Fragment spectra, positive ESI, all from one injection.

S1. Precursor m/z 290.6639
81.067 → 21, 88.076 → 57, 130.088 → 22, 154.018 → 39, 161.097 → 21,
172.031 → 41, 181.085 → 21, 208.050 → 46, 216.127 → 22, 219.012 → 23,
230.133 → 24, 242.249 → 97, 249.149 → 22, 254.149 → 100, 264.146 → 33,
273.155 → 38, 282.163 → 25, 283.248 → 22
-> Small ions: 88.076 C4H10NO+. RT = 4.9 min

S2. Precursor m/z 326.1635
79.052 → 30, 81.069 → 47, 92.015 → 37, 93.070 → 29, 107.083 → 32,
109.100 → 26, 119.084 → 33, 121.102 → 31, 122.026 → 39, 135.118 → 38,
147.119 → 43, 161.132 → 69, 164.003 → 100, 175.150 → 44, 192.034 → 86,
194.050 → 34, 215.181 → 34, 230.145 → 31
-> Small ions: 161.132 C12H17+, 135.118 C10H15+, 121.102 C9H13+, 93.070 C7H9+. RT = 5.1 min

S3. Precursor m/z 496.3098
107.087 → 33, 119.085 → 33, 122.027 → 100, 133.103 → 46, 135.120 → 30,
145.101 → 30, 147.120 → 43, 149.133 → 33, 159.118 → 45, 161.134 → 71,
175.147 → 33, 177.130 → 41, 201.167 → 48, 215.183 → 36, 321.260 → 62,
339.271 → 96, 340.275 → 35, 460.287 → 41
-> Tentatively Cys-UDCA, CC(CCC(=O)NC(CS)C(=O)O)C1CCC2C3C(O)CC4CC(O)CCC4(C)C3CCC12C or a related isomer (C27H45NO5S, [M+H]+). Class: Steroids and steroid derivatives. RT = 5.1 min.
Annotated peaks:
- 107.087 C8H11+
- 119.085 C9H11+
- 122.027 C3H8NO2S+
- 133.103 C10H13+
- 149.133 C11H17+
- 159.118 C12H15+
- 161.134 C12H17+
- 215.183 C13H27S+
- 321.260 C24H33+

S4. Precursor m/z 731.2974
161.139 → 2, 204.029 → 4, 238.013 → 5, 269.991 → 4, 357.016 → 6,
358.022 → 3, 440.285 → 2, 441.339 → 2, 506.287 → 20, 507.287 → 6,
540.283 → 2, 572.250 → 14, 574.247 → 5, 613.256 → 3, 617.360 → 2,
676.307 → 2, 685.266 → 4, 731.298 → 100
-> No confident match or formula. RT = 5.1 min

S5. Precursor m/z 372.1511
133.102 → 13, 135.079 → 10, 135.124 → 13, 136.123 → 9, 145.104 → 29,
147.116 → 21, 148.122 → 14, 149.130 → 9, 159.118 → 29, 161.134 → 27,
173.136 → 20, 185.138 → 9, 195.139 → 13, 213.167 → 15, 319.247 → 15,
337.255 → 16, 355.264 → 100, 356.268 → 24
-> Small ions: 161.134 C12H17+, 159.118 C12H15+, 133.102 C10H13+. RT = 5.1 min

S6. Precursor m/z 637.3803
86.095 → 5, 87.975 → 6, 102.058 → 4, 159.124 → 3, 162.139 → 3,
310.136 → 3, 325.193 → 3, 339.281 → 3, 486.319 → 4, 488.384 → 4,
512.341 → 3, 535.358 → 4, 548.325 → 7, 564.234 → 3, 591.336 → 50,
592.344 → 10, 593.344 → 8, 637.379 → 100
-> Small ions: 159.124 C6H15N4O+. RT = 5.2 min

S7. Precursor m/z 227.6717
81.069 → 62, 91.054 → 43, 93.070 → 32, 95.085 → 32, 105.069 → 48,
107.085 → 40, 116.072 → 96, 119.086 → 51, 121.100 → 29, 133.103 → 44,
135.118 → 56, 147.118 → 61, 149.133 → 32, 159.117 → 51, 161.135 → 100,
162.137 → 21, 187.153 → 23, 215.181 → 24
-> Unknown. RT = 5.3 min

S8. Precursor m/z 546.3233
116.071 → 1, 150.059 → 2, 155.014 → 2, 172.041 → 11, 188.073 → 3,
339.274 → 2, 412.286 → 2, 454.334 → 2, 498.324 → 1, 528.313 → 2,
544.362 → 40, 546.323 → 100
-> The ion is C29H49NNaO5S+. RT = 5.3 min

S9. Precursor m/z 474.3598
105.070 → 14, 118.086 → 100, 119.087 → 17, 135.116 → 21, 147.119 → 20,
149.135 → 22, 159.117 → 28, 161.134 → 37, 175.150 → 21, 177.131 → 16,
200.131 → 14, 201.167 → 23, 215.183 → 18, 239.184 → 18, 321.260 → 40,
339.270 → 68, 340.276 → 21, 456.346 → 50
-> Tentative composition C29H48NO4+. The call may need more than this one scan. RT = 5.3 min

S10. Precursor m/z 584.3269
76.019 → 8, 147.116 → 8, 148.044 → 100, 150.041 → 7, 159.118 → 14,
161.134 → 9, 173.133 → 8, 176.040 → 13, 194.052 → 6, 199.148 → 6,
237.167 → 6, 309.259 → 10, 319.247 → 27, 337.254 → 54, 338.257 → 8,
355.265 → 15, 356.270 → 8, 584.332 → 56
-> Small ions: 173.133 C13H17+, 159.118 C12H15+. RT = 5.8 min

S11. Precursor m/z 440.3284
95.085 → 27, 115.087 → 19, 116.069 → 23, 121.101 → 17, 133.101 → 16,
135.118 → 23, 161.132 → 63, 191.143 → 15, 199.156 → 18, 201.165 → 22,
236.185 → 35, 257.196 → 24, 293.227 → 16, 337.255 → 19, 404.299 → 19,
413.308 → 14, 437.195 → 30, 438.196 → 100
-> Small ions: 161.132 C12H17+, 115.087 C5H11N2O+, 95.085 C7H11+. RT = 5.8 min

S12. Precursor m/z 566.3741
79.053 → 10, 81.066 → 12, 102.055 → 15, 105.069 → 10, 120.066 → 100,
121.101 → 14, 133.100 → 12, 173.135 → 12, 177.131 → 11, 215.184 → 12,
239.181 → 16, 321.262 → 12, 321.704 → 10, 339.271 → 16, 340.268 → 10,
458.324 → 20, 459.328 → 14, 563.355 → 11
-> Small ions: 121.101 C9H13+, 120.066 C4H10NO3+, 102.055 C4H8NO2+. RT = 5.9 min

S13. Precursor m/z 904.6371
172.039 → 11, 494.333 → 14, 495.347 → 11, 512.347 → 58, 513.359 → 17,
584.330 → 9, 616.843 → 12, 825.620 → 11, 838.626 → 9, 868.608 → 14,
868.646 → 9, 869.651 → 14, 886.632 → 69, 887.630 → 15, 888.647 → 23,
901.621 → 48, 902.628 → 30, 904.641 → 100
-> Losses from the precursor: H2O to 886.632. RT = 5.9 min

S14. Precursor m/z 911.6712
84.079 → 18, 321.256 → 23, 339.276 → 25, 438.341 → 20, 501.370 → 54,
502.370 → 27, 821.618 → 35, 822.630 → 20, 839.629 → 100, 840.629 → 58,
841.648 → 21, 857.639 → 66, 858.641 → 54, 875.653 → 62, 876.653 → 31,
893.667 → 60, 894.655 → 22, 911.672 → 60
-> Losses from the precursor: 2 H2O to 875.653, 3 H2O to 857.639. RT = 5.9 min

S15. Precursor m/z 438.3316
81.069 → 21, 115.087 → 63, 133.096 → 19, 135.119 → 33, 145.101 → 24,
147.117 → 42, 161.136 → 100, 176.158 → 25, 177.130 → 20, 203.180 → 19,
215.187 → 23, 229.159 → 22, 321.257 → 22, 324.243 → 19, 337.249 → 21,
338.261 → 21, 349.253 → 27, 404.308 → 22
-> Small ions: 147.117 C11H15+, 145.101 C11H13+, 115.087 C5H11N2O+. RT = 6.0 min

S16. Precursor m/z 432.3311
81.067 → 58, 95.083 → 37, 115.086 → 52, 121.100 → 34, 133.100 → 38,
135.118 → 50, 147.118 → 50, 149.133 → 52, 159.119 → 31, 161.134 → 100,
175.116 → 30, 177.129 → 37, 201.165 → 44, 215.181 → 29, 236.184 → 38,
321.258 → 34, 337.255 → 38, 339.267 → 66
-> Small ions: 149.133 C11H17+, 147.118 C11H15+, 135.118 C10H15+. RT = 6.0 min

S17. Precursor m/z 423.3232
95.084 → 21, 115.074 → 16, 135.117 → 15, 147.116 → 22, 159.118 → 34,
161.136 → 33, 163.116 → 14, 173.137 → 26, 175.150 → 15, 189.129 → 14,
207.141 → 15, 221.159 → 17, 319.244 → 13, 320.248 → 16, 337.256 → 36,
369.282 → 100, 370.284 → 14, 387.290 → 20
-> Small ions: 159.118 C12H15+, 135.117 C10H15+. RT = 6.1 min

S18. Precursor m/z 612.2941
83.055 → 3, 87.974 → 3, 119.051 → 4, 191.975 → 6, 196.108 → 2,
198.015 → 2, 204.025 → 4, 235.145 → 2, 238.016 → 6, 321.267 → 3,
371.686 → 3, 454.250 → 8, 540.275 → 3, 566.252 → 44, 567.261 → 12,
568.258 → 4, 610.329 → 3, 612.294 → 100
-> Losses from the precursor: C2H6O to 566.252. RT = 6.1 min

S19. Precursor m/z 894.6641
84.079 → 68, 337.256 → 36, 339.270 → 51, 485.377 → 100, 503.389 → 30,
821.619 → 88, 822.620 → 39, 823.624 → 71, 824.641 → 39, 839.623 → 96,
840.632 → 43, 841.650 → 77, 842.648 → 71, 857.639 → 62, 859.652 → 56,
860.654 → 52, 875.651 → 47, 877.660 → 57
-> Losses from the precursor: 3 H2O to 840.632. RT = 6.1 min

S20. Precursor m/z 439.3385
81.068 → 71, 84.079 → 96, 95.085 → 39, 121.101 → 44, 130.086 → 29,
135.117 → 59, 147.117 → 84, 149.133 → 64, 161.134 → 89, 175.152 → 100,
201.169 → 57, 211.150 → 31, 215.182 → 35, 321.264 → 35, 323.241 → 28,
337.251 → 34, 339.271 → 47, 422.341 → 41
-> Small ions: 149.133 C11H17+, 147.117 C11H15+, 135.117 C10H15+, 121.101 C9H13+. RT = 6.2 min

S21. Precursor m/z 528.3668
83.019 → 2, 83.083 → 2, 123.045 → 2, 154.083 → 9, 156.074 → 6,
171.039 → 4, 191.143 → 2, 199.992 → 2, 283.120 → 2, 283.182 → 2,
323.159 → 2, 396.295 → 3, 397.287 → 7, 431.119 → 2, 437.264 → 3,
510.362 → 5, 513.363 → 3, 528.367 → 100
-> The ion is C30H51NNaO5+. This ion alone may not settle the call. RT = 6.2 min

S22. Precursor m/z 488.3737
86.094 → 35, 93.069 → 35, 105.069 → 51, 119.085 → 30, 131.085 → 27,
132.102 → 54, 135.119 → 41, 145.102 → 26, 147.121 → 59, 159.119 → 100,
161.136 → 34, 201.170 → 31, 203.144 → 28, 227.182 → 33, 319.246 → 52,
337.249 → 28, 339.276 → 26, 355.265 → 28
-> The ion is C30H50NO4+. RT = 6.2 min

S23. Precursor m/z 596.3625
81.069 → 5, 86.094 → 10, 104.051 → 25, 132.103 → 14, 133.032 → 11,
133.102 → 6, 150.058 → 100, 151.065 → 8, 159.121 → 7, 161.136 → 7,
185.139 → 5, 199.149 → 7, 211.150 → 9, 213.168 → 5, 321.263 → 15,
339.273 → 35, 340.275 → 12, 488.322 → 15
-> Small ions: 133.102 C10H13+, 132.103 C6H14NO2+. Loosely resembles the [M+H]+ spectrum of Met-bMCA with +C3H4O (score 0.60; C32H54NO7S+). RT = 6.4 min

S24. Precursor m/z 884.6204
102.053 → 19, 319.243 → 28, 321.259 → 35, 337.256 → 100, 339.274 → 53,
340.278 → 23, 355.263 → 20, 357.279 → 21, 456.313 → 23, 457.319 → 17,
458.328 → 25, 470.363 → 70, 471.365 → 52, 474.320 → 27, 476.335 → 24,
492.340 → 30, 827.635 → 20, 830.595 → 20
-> Losses from the precursor: 3 H2O to 830.595. RT = 6.4 min

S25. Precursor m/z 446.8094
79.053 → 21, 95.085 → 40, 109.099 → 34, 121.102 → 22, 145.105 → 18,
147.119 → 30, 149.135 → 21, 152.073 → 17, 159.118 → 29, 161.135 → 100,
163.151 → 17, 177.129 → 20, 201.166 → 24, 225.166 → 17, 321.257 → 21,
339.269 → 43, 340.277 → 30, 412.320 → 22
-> Small ions: 159.118 C12H15+, 121.102 C9H13+. RT = 6.4 min

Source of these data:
Instrument: maXis
This injection: run type: standard; material: synthetic conjugated bile acid mixture (bile acids CA, CDCA, DCA, HDCA, UDCA, muricholic acids with amino acids); method: maXis Q-ToF LC-MS/MS
Study: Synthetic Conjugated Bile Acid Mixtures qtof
Keywords: bile acids, synthesis, standards
